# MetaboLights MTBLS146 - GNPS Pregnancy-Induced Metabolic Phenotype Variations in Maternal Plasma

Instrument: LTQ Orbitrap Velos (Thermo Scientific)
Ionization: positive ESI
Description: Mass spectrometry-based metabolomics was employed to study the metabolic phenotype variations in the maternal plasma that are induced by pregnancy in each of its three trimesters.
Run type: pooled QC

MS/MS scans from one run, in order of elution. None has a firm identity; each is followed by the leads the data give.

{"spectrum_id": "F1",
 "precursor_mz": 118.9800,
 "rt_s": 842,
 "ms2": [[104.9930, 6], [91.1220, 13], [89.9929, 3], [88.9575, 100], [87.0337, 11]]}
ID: Likely inorganic or metal-containing ion. This scan alone may not settle the call. Confidence 0.78.

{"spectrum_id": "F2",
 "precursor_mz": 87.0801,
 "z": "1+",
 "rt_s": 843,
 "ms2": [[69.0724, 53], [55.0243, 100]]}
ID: Best ion formula, uncertain: C5H11O+. This scan alone may not settle the call. Much of the strong signal is not assigned to this ion.

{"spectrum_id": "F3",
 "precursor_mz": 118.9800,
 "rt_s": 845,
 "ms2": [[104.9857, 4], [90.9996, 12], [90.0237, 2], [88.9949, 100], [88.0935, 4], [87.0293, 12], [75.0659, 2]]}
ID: Likely inorganic or metal-containing ion. This scan alone may not settle the call. Confidence 0.78.

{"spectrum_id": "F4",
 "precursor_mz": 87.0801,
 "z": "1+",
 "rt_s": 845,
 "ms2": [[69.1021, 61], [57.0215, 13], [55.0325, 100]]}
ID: Best ion formula, uncertain: C5H11O+. This scan alone may not settle the call. Much of the strong signal is not assigned to this ion.

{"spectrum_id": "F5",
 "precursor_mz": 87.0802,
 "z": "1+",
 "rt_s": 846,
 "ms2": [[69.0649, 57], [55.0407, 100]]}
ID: Best ion formula, uncertain: C5H11O+. This scan alone may not settle the call. Much of the strong signal is not assigned to this ion.

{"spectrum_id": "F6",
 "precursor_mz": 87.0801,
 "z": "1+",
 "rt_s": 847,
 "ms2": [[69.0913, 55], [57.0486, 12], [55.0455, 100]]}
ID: Best ion formula, uncertain: C5H11O+. This scan alone may not settle the call. Much of the strong signal is not assigned to this ion.

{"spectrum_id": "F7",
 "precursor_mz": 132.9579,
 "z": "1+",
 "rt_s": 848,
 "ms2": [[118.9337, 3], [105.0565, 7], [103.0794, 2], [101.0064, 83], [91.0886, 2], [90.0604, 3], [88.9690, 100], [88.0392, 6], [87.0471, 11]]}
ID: Likely inorganic or metal-containing ion. This scan alone may not settle the call. Confidence 0.63.

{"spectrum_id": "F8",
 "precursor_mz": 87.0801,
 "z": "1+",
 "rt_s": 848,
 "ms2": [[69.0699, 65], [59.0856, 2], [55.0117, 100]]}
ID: C5H11O+; most likely C5H10O as [M+H]+. No structure assigned. Much of the strong signal is not assigned to this ion.

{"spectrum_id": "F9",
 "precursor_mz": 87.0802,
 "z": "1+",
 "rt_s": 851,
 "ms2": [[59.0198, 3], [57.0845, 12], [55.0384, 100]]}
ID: Best ion formula, uncertain: C5H11O+. This scan alone may not settle the call. Much of the strong signal is not assigned to this ion.

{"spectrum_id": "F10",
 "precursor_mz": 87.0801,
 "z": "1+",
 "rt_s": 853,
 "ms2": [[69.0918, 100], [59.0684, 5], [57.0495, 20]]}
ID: Best ion formula, uncertain: C5H11O+. This scan alone may not settle the call. Much of the strong signal is not assigned to this ion.

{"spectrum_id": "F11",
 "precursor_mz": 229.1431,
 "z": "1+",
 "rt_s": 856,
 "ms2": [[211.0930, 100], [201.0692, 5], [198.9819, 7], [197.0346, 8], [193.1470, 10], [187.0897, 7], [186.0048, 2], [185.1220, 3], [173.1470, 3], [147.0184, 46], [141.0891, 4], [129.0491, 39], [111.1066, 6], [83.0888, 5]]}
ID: Best ion formula, uncertain: C12H21O4+. This scan alone may not settle the call. Much of the strong signal is not assigned to this ion.

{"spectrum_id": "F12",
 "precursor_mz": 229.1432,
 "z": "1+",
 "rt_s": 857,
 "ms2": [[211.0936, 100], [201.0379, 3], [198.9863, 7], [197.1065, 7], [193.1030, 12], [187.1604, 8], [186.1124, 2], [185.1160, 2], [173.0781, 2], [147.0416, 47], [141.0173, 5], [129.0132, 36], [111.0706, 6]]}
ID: Best ion formula, uncertain: C12H21O4+. This scan alone may not settle the call. Much of the strong signal is not assigned to this ion.

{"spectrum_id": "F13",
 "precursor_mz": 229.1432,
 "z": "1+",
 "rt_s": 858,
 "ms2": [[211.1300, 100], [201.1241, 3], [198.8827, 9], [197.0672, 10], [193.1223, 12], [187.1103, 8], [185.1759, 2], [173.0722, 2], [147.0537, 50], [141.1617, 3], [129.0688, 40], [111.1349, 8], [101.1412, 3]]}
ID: Best ion formula, uncertain: C12H21O4+. This scan alone may not settle the call.

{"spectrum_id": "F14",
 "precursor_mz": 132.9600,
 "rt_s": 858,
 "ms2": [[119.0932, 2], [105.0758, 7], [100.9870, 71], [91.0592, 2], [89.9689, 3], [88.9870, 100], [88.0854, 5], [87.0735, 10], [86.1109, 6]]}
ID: Likely inorganic or metal-containing ion. This scan alone may not settle the call. Confidence 0.78.

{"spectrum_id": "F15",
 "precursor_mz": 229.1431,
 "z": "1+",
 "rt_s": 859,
 "ms2": [[212.0685, 2], [211.1337, 100, "C12H19O3+ (H2O lost)"], [201.1573, 3], [199.0100, 7], [197.0082, 10], [193.1537, 13], [187.1321, 9, "C10H19O3+ (C2H2O lost)"], [186.1978, 3], [185.1534, 3], [183.0822, 3], [147.0566, 49], [141.1490, 4], [129.0911, 41, "C7H13O2+"]]}
ID: Best ion formula, uncertain: C12H21O4+. This scan alone may not settle the call. Confidence 0.84.

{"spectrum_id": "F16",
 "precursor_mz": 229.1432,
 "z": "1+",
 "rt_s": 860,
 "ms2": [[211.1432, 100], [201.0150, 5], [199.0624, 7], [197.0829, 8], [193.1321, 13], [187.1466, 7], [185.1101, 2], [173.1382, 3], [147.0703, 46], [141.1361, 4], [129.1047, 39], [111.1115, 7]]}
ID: Best ion formula, uncertain: C12H21O4+. This scan alone may not settle the call. Much of the strong signal is not assigned to this ion.
